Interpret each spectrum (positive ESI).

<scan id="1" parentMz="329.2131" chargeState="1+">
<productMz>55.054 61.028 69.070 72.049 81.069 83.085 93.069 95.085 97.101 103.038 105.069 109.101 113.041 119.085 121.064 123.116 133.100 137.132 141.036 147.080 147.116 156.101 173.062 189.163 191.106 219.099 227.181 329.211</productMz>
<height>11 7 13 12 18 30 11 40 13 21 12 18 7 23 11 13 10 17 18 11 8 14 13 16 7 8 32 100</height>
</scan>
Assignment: Best ion formula, uncertain: C18H33O3S+. This spectrum alone may not be enough to confirm it. RT 6.2 min.

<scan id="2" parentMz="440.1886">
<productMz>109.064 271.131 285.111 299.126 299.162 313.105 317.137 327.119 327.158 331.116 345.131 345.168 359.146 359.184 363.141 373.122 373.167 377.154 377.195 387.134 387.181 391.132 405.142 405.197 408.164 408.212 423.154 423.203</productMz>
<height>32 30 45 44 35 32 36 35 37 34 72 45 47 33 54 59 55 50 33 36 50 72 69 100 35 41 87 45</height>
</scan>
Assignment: Precursor loses CH4O to 408.164. Best ion formula, uncertain: C21H30NO9+. This ion alone may not settle the call. RT 6.2 min.

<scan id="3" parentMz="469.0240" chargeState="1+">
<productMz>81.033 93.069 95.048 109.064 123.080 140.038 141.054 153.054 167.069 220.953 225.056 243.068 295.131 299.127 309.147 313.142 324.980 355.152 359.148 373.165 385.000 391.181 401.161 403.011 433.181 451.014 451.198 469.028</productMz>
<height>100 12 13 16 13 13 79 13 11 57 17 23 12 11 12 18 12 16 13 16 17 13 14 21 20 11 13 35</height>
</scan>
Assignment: Precursor loses H2O to 451.014. By mass alone: 141.054 C7H9O3+, 123.080 C8H11O+, 109.064 C7H9O+, 95.048 C6H7O+, 81.033 C5H5O+. No formula scored well. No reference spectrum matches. RT 6.2 min.

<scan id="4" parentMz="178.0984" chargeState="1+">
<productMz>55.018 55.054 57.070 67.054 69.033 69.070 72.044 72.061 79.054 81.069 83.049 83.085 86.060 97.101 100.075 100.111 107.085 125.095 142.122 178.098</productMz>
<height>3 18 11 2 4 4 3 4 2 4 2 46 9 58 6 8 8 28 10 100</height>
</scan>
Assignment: Precursor loses HCl to 142.122. Tentatively 8-chlorooctanamide, NC(=O)CCCCCCCCl (C8H16ClNO, [M+H]+). Likely class: Fatty Acyls. RT 6.2 min.
Ranked candidates for C8H16ClNO [M+H]+: 8-chlorooctanamide, NC(=O)CCCCCCCCl: 62%; something else: 38%

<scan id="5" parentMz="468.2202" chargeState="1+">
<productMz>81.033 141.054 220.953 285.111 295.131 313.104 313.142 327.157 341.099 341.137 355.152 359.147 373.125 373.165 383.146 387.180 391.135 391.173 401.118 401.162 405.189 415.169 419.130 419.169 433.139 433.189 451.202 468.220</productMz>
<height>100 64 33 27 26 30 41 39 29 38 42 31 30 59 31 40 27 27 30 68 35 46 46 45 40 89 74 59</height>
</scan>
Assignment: Best ion formula, uncertain: C23H34NO9+. RT 6.2 min.

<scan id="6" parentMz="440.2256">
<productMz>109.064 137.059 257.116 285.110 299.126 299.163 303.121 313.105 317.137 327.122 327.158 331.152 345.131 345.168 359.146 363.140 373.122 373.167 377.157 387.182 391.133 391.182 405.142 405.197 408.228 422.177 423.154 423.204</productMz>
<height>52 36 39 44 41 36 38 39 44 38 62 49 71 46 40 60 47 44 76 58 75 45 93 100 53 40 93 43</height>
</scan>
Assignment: Fragments: 377.157 C20H25O7+, 345.131 C19H21O6+, 327.158 C20H23O4+. Likely formula C22H30O8 ([M+NH4]+, ion C22H34NO8+). Some main peaks are unassigned, so the spectrum may be mixed. RT 6.3 min.

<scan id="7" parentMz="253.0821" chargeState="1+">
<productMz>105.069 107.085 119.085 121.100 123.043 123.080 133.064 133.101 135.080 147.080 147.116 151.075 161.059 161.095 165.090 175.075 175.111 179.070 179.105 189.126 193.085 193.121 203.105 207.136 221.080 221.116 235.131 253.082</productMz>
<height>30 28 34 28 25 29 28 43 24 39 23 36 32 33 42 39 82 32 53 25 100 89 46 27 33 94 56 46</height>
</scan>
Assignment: Likely formula C11H18O4 ([M+K]+, ion C11H18KO4+). This ion alone may not settle the call. RT 6.3 min.

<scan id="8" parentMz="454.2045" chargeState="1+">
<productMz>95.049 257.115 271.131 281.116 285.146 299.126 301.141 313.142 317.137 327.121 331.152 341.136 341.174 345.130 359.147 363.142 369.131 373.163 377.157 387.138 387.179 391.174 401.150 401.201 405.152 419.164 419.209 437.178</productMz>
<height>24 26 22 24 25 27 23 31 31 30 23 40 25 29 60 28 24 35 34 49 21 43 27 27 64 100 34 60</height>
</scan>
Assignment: Precursor loses NH3 to 437.178, C3H9NO2 to 363.142. Likely formula C22H28O9 ([M+NH4]+, ion C22H32NO9+). RT 6.3 min.

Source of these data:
Listed for the study as a whole: environmental samples, Synechococcus
Acquired on: Q Exactive Plus
Preparation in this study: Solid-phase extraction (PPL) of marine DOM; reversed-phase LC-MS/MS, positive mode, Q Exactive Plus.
Study design: Interlaboratory comparison of LC-MS analysis of marine dissolved organic matter and algal extracts. Samples include an algal extract (A), a marine sample (M), and mixtures of the algal extract spiked into M at different amounts, run in triplicate.
Method: positive mode MS2, Q Exactive Plus
Material: marine dissolved organic matter
Study: DOM Inter-Laboratory-LCMS-2021-Lab030
